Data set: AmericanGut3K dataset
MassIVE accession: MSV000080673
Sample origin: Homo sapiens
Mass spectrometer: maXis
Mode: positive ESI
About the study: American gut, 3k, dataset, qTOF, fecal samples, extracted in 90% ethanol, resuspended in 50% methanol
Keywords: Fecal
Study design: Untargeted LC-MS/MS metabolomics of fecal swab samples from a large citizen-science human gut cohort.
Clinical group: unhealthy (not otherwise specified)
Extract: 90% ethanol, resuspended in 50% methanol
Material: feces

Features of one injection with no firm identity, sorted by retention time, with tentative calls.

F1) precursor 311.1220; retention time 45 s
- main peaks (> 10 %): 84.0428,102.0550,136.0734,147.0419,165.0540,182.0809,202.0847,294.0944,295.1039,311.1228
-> Tentatively Glutamyltyrosine, NC(CCC(=O)NC(Cc1ccc(O)cc1)C(=O)O)C(=O)O (C14H18N2O6, [M+H]+). (p = 0.55).
Peak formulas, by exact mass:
311.1228: precursor
295.1039: C14H17NO6+•
294.0944: C14H16NO6+ (loss of NH3)
202.0847: C12H12NO2+
165.0540: C9H9O3+
147.0419: C9H7O2+
102.0550: C4H8NO2+
84.0428: C4H6NO+
Possible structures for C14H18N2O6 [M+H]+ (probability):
Glutamyltyrosine, NC(CCC(=O)NC(Cc1ccc(O)cc1)C(=O)O)C(=O)O (55%)
not listed (45%)

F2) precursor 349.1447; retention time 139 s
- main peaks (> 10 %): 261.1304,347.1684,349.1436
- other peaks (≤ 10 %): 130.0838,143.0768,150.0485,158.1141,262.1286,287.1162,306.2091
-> Formula: undetermined. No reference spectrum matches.

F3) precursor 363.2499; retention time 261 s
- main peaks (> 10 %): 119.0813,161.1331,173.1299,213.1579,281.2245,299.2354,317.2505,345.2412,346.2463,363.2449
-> Composition C22H35O4+; not identified further. A better scan would help confirm this.

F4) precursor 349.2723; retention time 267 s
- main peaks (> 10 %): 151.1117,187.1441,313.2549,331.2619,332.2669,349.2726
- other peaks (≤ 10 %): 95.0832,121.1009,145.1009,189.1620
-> C22H37O3+; most likely C22H36O3 as [M+H]+. No structure assigned. (p = 0.76).
Peak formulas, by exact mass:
349.2726: precursor
331.2619: C22H35O2+ (loss of H2O)
189.1620: C14H21+
121.1009: C9H13+
Possible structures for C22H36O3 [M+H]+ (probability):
CC12CCC3C(CCC4CC(O)(CCCO)CCC43C)C1CCC2=O (14%)
CC(C)(O)C1CCC2C3CCC4CC(O)CCC4(C)C3C(=O)CC21C (7%)
Dinorlithocholic acid, CC(C(=O)O)C1CCC2C3CCC4CC(O)CCC4(C)C3CCC12C (4%)
not listed (75%)

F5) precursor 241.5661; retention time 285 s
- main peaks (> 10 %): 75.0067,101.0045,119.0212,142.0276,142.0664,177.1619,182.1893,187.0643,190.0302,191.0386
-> Formula: undetermined. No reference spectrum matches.

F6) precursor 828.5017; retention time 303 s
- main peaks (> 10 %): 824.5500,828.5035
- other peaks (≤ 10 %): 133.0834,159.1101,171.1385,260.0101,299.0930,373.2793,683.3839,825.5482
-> Formula: undetermined. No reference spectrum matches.

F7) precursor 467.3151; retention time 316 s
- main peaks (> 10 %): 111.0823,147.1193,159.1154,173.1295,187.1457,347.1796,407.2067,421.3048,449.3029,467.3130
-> Composition C30H43O4+; not identified further.

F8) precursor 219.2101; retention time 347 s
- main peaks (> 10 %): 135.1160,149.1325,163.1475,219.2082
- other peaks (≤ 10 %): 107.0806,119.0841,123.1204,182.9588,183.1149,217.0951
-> Composition C16H27+; not identified further.

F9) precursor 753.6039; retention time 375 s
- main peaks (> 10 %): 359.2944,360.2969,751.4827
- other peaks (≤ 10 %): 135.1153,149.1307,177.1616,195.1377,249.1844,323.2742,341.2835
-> Small ions: 149.1307 C11H17+, 135.1153 C10H15+. Formula: undetermined. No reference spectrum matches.

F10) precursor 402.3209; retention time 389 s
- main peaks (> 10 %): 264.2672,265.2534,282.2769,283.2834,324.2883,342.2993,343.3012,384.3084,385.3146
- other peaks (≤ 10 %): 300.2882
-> C22H44NO5+; most likely C22H43NO5 as [M+H]+. No structure assigned. (p = 0.99).
Peak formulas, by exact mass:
384.3084: C22H42NO4+ (loss of H2O)
324.2883: C20H38NO2+ (loss of C2H6O3)
300.2882: C18H38NO2+
282.2769: C18H36NO+
264.2672: C18H34N+
Possible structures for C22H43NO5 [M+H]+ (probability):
CCCCCCCCCCCCCCC(OC(C)=O)C(O)C(CO)NC(C)=O (14%)
CCCCCCCCCCCCCCC(O)C(OC(C)=O)C(CO)NC(C)=O (5%)
not listed (81%)

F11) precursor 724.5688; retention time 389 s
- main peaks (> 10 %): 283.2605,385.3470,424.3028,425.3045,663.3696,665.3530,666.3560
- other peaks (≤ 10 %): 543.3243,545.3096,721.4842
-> Tentative composition C42H78NO8+. (p = 0.61).
Peak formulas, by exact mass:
424.3028: C24H42NO5+
283.2605: C18H35O2+

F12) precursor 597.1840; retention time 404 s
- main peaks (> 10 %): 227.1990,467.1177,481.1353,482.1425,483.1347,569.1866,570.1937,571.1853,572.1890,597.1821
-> Mass differences fit CO to 569.1866. Formula: undetermined. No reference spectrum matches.

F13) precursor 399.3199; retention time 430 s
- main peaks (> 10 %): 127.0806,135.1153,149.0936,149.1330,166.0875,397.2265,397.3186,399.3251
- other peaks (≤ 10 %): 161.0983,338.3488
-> Small ions: 135.1153 C10H15+. Formula: undetermined. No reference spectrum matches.

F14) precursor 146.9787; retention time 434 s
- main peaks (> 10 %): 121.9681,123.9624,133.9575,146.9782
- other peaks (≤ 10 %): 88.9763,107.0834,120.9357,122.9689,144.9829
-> Reads as inorganic or metal-containing ion. (p = 0.80)

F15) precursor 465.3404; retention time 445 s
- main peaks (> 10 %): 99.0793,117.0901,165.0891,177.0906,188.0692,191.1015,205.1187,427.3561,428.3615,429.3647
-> Tentative composition C24H49O8+. A better scan would help confirm this.

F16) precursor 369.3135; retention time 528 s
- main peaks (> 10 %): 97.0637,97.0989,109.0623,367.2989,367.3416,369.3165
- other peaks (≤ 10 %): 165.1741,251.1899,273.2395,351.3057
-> Formula: undetermined. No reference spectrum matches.

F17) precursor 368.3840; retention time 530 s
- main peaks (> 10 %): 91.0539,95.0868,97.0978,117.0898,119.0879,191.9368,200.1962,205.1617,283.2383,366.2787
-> Small ions: 91.0539 C7H7+. Often a marker: 91.0539 (benzyl or tropylium); isomers are possible. Formula: undetermined. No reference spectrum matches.

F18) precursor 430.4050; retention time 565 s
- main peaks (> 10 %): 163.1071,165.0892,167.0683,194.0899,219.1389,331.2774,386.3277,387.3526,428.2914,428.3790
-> Formula: undetermined. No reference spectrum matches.

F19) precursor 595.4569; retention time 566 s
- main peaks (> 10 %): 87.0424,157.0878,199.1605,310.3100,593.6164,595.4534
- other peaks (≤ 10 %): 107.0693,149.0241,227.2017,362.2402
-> Small ions: 107.0693 C4H11O3+, 87.0424 C4H7O2+. Formula: undetermined. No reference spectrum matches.

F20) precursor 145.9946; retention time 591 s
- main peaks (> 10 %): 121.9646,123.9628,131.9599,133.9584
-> Reads as inorganic or metal-containing ion. (p = 0.80)
